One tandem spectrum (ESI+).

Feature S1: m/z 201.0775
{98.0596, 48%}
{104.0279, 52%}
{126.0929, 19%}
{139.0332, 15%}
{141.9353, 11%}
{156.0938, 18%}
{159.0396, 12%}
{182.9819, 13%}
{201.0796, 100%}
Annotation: Tentative formulas, best first: C9H14ClN2O+ (50% of fragment height). Retention time: 68 s.

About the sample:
Sample origin: Homo sapiens
Instrument: maXis
Preparation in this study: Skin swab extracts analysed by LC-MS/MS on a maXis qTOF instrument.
Material: skin swab extract
Study: skin swabs
